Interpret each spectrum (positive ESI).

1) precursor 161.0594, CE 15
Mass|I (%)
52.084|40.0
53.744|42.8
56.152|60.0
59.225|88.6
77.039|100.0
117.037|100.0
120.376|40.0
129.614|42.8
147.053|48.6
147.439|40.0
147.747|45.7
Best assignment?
Ion formula probably C10H9O2+. Much of the strong signal is not assigned to this ion. It comes off at 1506 s.

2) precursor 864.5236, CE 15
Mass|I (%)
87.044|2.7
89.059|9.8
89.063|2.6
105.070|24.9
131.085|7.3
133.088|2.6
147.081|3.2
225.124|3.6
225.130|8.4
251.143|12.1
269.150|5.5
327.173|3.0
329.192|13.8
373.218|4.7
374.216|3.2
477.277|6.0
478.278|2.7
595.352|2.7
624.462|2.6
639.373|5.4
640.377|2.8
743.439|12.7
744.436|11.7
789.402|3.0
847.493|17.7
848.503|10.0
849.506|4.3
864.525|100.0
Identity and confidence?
Mass differences fit NH3 to 847.493. It comes off at 1435 s.

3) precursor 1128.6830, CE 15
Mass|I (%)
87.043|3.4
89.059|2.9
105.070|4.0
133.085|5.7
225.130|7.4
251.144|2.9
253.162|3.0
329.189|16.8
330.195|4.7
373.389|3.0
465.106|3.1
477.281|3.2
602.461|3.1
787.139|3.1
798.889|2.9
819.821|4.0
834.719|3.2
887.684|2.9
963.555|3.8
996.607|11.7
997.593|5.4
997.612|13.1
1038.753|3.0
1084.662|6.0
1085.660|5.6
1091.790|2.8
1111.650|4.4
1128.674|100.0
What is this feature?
Mass differences fit NH3 to 1111.650. It comes off at 1418 s.

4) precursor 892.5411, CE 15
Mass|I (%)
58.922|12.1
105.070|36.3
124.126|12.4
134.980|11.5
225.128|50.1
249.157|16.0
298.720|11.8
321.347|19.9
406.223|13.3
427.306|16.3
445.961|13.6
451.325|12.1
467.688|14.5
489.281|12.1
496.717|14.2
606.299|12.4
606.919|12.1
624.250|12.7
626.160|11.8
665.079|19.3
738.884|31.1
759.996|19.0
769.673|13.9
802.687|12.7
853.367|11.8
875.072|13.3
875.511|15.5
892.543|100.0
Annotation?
Ion formula probably C48H78NO14+. This spectrum alone may not be enough to confirm it. It comes off at 1264 s.

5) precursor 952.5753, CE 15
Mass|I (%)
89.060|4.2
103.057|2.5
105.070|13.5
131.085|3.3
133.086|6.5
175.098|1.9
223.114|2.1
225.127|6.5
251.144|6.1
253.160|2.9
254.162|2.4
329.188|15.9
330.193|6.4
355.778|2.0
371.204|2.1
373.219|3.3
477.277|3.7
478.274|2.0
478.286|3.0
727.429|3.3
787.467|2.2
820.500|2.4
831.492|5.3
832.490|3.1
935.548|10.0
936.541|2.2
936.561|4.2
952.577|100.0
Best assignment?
Mass differences fit NH3 to 935.548. It comes off at 1430 s.

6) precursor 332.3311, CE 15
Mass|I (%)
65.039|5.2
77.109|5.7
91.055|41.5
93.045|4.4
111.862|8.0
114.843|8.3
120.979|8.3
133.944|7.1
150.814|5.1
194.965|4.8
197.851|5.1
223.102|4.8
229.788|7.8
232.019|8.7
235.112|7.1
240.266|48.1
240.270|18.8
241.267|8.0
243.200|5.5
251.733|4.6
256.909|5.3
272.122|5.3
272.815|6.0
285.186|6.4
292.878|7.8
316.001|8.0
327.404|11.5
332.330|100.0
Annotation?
Tentatively Benzyl-dimethyl-tetradecylammonium, CCCCCCCCCCCCCC[N+](C)(C)Cc1ccccc1 or a related isomer (C23H42N, [M]+). It comes off at 1300 s.

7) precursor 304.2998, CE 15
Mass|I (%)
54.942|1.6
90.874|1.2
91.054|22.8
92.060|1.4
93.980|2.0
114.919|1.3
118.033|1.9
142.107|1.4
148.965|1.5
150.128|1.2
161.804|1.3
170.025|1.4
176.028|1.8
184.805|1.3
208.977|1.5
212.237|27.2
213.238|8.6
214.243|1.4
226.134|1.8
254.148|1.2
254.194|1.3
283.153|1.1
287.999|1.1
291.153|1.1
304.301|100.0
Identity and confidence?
Tentatively Benzododecinium, CCCCCCCCCCCC[N+](C)(C)Cc1ccccc1 or a related isomer (C21H38N, [M]+). This spectrum alone may not be enough to confirm it. It comes off at 1461 s.
Structure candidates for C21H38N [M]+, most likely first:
- 63% Benzododecinium, CCCCCCCCCCCC[N+](C)(C)Cc1ccccc1
- 37% not listed

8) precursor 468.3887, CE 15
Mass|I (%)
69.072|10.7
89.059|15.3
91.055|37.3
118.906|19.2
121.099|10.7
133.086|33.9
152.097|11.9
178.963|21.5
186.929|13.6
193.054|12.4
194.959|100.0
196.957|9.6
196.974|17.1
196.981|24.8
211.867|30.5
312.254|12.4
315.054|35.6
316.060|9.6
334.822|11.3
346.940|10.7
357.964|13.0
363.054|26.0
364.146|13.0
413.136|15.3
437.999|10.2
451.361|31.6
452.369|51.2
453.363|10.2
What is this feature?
Mass differences fit NH3 to 451.361. It comes off at 1420 s.

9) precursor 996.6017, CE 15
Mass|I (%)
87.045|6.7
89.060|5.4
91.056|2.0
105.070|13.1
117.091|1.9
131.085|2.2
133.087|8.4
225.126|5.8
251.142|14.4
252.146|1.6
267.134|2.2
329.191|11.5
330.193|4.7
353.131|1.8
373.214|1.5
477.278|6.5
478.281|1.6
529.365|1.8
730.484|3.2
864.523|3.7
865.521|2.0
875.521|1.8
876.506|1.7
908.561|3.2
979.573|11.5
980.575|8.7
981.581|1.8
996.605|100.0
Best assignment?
Mass differences fit NH3 to 979.573. It comes off at 1426 s.

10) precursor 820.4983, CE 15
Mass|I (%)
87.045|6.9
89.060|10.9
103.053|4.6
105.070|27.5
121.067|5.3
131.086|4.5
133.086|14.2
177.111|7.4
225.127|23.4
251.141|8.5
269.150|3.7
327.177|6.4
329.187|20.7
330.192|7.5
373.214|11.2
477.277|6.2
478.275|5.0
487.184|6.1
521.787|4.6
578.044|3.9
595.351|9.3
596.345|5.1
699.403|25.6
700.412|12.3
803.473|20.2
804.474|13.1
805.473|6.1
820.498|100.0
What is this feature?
Mass differences fit NH3 to 803.473. It comes off at 1438 s.

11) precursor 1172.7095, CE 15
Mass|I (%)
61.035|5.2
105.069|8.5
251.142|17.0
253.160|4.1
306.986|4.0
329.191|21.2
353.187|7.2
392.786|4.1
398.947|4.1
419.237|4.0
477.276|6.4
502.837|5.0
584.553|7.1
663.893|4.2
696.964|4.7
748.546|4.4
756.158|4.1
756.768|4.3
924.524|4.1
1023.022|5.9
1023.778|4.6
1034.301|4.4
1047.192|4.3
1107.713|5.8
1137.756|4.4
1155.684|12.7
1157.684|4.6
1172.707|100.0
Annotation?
Mass differences fit NH3 to 1155.684. It comes off at 1407 s.

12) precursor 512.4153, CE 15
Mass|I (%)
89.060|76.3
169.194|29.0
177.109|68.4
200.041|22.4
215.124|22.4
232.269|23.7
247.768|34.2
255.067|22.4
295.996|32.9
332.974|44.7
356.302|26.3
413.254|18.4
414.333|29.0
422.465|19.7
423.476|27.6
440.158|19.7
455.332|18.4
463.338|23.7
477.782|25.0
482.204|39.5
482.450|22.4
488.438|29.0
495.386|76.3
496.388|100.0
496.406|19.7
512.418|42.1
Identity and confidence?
Ion formula probably C26H58NO8+. This spectrum alone may not be enough to confirm it. It comes off at 1417 s.

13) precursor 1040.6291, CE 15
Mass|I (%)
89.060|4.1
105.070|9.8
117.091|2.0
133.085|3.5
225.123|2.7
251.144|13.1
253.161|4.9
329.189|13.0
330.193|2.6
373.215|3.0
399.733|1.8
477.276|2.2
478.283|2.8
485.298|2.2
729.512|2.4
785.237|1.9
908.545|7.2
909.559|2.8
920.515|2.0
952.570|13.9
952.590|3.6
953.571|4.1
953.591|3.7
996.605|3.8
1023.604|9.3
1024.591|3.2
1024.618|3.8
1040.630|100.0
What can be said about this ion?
Mass differences fit NH3 to 1023.604. It comes off at 1423 s.

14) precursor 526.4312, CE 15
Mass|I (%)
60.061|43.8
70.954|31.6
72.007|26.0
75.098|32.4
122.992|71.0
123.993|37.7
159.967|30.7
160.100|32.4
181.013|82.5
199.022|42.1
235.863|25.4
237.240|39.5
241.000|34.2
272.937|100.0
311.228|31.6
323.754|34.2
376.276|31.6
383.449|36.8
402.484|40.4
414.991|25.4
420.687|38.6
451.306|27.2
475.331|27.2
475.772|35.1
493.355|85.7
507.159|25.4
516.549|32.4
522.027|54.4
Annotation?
Unknown. It comes off at 1486 s.

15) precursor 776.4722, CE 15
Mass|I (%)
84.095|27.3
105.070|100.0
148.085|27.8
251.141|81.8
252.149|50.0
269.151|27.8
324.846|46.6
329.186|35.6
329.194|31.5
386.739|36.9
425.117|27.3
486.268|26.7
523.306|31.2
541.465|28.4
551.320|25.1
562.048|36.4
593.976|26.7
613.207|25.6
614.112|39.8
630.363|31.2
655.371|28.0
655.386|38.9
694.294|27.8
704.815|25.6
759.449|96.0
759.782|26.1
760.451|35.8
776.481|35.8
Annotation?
Mass differences fit NH3 to 759.449. It comes off at 1431 s.

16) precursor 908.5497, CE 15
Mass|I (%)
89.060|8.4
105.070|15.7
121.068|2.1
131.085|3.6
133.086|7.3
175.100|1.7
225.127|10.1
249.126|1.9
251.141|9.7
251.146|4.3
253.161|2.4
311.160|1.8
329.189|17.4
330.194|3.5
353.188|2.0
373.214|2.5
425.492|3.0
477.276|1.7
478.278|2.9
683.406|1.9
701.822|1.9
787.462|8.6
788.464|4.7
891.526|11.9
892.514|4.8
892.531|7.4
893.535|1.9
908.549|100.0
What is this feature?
Mass differences fit NH3 to 891.526. It comes off at 1433 s.

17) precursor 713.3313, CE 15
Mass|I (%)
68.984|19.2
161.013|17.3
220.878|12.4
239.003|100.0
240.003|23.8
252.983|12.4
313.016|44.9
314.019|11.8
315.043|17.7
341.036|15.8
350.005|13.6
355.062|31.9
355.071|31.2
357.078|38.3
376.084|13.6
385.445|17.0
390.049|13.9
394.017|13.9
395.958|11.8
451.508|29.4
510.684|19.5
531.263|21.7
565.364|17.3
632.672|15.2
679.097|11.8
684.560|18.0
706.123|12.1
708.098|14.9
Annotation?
Candidate ion formulas, none certain: C35H54O13P+ (69% of fragment height). It comes off at 1323 s.

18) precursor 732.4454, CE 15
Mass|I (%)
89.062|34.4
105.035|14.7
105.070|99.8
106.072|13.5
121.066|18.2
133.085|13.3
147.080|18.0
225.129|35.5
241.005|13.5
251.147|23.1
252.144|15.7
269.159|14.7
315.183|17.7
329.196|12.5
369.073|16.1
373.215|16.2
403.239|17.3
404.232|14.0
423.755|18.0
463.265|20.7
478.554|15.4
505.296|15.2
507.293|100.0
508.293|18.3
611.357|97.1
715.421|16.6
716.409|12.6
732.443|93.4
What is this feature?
Candidate ion formulas, none certain: C39H62N3O10+ (87% of fragment height). Mass differences fit NH3 to 715.421. It comes off at 1445 s.

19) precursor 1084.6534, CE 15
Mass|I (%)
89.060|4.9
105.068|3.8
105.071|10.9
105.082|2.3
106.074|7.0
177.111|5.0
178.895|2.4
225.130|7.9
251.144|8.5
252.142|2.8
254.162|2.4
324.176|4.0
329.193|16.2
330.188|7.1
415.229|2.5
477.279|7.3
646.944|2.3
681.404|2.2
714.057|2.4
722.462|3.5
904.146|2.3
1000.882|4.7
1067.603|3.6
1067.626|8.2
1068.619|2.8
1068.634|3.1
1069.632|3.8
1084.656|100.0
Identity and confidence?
Mass differences fit NH3 to 1067.626. It comes off at 1421 s.

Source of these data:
MS platform: Waters SYNAPT G2-S
